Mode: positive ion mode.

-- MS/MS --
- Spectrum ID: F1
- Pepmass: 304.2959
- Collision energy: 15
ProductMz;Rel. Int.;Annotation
58.064;31;C3H8N+
70.029;14;
77.031;14;
88.072;16;
91.053;259;C7H7+
151.186;23;
212.235;587;C14H30N+ loss of C7H8
213.237;70;
244.912;23;
256.189;29;
263.967;18;
270.826;30;
280.993;26;
304.296;999;C21H38N+ precursor
Call: Benzododecinium, CCCCCCCCCCCC[N+](C)(C)Cc1ccccc1 or a close isomer (C21H38N, [M]+). A better scan would help confirm this. (p = 0.91). Retention time: 15.1 min.
Ranked candidates for C21H38N [M]+: 0.91 Benzododecinium, CCCCCCCCCCCC[N+](C)(C)Cc1ccccc1; 0.09 none of these

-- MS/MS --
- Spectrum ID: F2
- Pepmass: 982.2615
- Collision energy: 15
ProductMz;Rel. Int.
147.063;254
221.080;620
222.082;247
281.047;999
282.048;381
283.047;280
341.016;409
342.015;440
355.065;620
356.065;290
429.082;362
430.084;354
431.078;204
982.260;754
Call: Likely siloxane background ion. A better scan would help confirm this. (p = 0.92). Retention time: 15.5 min.

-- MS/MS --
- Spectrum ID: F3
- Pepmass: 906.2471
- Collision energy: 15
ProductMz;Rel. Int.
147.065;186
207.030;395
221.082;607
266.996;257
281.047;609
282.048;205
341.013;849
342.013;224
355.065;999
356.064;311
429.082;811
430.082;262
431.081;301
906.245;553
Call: Likely siloxane background ion. A better scan would help confirm this. (p = 0.93). Retention time: 15.6 min.

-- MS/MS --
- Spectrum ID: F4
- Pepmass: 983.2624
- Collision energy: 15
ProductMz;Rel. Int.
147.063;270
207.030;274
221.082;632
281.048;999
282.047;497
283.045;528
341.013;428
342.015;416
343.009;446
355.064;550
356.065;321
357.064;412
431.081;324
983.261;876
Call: Likely siloxane background ion. A better scan would help confirm this. (p = 0.91). Retention time: 15.7 min.

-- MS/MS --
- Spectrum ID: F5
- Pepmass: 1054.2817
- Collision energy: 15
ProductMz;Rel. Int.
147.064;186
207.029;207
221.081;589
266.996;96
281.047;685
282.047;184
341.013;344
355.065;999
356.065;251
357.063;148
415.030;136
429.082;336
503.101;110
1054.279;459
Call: Likely siloxane background ion. A better scan would help confirm this. (p = 0.93). Retention time: 15.9 min.

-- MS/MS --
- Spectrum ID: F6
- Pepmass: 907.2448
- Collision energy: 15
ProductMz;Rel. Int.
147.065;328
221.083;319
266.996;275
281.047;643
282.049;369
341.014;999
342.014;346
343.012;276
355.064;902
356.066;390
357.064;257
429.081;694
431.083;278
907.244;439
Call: Likely siloxane background ion. A better scan would help confirm this. (p = 0.93). Retention time: 15.9 min.

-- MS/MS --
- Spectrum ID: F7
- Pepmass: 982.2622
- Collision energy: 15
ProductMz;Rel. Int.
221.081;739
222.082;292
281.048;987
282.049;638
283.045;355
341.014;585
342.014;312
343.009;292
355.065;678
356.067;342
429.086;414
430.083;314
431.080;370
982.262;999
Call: Likely siloxane background ion. A better scan would help confirm this. (p = 0.93). Retention time: 16.0 min.

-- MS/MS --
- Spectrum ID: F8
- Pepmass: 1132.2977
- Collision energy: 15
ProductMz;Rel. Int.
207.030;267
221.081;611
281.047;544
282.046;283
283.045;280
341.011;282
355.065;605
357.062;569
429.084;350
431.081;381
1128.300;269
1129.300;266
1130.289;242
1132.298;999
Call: Likely siloxane background ion. A better scan would help confirm this. (p = 0.93). Retention time: 16.0 min.

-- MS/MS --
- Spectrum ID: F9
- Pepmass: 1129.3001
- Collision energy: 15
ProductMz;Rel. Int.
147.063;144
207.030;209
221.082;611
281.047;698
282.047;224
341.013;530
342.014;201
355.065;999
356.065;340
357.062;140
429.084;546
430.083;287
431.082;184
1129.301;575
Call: Likely siloxane background ion. (p = 0.95). Retention time: 16.1 min.

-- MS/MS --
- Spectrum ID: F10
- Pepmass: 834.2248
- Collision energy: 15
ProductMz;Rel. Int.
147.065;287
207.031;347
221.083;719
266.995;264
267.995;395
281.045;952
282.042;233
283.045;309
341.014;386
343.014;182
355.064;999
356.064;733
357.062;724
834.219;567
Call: Likely siloxane background ion. (p = 0.95). Retention time: 16.4 min.

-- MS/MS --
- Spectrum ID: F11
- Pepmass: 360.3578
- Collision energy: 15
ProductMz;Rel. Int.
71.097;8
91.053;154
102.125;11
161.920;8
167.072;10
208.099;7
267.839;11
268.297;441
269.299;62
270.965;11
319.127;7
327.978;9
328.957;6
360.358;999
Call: Candidate ion formulas, none certain: C25H46N+ (49% of fragment height). Retention time: 16.7 min.

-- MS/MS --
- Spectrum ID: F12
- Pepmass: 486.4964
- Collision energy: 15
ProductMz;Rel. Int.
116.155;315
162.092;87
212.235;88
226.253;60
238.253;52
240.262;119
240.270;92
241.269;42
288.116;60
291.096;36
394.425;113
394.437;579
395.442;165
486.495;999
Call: Ion formula probably C34H64N+. A better scan would help confirm this. Retention time: 16.8 min.

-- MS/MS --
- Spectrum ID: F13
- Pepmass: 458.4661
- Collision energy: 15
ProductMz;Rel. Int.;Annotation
92.058;21;
109.099;27;C8H13+
110.876;30;
135.077;25;
209.059;21;
212.234;275;C14H30N+
213.240;58;
306.135;23;
355.749;22;
366.404;567;C25H52N+ loss of C7H8
367.406;81;
367.414;24;
368.220;50;
458.467;999;C32H60N+ precursor
Call: Ion formula probably C32H60N+. A better scan would help confirm this. (p = 0.72). Retention time: 17.0 min.
Ranked candidates for C32H60N [M]+: 0.24 benzyl-didodecyl-methylazanium, CCCCCCCCCCCC[N+](C)(CCCCCCCCCCCC)Cc1ccccc1; 0.03 benzyl-dimethyl-tricosylazanium, CCCCCCCCCCCCCCCCCCCCCCC[N+](C)(C)Cc1ccccc1; 0.73 none of these

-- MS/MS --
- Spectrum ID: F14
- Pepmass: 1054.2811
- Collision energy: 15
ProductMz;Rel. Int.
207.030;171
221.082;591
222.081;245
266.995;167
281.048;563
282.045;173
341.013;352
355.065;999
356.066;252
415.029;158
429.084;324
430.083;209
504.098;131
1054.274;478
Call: Likely siloxane background ion. A better scan would help confirm this. (p = 0.93). Retention time: 17.0 min.

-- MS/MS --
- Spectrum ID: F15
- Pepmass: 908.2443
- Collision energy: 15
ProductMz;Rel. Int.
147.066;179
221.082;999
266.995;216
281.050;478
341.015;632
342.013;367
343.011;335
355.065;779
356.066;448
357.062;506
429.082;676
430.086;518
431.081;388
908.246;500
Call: Likely siloxane background ion. (p = 0.95). Retention time: 17.0 min.

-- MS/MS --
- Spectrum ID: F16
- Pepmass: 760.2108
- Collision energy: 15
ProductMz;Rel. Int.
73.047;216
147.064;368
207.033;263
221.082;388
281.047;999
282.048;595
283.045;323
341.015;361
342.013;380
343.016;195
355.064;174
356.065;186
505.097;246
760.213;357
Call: Likely siloxane background ion. A better scan would help confirm this. (p = 0.93). Retention time: 17.3 min.

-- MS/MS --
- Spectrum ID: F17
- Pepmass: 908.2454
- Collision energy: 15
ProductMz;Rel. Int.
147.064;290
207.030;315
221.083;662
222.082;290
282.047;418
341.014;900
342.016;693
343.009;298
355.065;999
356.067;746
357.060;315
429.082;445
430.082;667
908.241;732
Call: Likely siloxane background ion. (p = 0.95). Retention time: 17.5 min.

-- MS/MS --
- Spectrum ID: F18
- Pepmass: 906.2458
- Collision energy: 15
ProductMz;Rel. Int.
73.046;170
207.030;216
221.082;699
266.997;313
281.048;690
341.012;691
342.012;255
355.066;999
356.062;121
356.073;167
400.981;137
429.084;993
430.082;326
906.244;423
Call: Likely siloxane background ion. A better scan would help confirm this. (p = 0.93). Retention time: 17.7 min.

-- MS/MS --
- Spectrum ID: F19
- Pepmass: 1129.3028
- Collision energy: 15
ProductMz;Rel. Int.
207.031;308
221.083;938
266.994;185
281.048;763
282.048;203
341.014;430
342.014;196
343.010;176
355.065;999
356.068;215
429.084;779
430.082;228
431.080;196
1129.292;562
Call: Likely siloxane background ion. A better scan would help confirm this. (p = 0.93). Retention time: 17.9 min.

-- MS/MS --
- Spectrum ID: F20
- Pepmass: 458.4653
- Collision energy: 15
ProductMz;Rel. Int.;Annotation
91.054;43;C7H7+
186.912;28;
212.232;73;
212.239;96;
213.235;35;
272.123;23;
326.076;24;
337.059;24;
357.697;23;
359.345;22;
366.405;453;C25H52N+ loss of C7H8
367.410;154;
426.436;21;
458.465;999;C32H60N+ precursor
Call: Ion formula probably C32H60N+. A better scan would help confirm this. (p = 0.76). Retention time: 18.2 min.
Ranked candidates for C32H60N [M]+: 0.28 benzyl-didodecyl-methylazanium, CCCCCCCCCCCC[N+](C)(CCCCCCCCCCCC)Cc1ccccc1; 0.15 benzyl-dimethyl-tricosylazanium, CCCCCCCCCCCCCCCCCCCCCCC[N+](C)(C)Cc1ccccc1; 0.57 none of these

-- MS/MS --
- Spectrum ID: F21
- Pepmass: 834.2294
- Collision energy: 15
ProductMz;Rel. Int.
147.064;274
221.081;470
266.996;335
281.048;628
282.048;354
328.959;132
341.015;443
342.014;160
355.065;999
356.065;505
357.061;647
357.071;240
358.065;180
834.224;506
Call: Likely siloxane background ion. A better scan would help confirm this. (p = 0.93). Retention time: 18.4 min.

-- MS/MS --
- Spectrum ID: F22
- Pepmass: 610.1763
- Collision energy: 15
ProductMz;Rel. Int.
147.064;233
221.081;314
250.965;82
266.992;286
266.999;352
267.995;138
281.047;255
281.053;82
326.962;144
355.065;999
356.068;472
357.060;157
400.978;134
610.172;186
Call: Likely siloxane background ion. (p = 0.95). Retention time: 18.7 min.

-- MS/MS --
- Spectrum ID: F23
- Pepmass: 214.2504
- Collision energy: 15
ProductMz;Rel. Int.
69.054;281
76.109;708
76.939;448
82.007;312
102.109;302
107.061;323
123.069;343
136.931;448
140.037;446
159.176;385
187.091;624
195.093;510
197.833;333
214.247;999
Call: No annotation. Retention time: 18.8 min.

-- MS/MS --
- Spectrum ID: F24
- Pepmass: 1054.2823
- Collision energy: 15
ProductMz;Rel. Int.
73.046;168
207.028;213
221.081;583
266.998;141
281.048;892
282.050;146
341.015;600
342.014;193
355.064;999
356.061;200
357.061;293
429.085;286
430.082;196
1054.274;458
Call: Likely siloxane background ion. A better scan would help confirm this. (p = 0.93). Retention time: 19.4 min.

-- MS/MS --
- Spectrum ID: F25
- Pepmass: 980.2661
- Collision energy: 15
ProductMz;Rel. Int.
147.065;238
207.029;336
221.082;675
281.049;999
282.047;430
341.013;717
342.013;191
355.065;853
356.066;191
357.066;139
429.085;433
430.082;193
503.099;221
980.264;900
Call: Likely siloxane background ion. A better scan would help confirm this. (p = 0.93). Retention time: 19.4 min.

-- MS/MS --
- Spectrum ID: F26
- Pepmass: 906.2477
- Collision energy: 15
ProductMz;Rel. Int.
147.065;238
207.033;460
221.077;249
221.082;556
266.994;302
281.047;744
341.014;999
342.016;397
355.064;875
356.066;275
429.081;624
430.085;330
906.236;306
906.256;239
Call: Likely siloxane background ion. A better scan would help confirm this. (p = 0.93). Retention time: 19.5 min.

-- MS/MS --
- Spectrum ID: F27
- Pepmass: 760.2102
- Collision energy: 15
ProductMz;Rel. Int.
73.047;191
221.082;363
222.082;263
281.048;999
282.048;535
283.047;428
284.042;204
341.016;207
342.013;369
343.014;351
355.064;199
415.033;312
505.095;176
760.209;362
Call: Likely siloxane background ion. (p = 0.95). Retention time: 19.6 min.

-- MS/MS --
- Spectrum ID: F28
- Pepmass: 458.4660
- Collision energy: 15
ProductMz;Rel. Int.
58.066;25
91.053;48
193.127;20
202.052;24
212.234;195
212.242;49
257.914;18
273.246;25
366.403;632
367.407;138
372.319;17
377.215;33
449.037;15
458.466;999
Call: Ion formula probably C32H60N+. A better scan would help confirm this. Retention time: 20.0 min.

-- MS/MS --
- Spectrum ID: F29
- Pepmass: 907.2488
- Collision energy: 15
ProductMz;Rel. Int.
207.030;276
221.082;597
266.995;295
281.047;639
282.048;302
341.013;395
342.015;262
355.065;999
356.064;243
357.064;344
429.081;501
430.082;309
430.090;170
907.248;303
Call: Likely siloxane background ion. A better scan would help confirm this. (p = 0.93). Retention time: 20.3 min.

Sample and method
Instrument: Waters SYNAPT G2-S
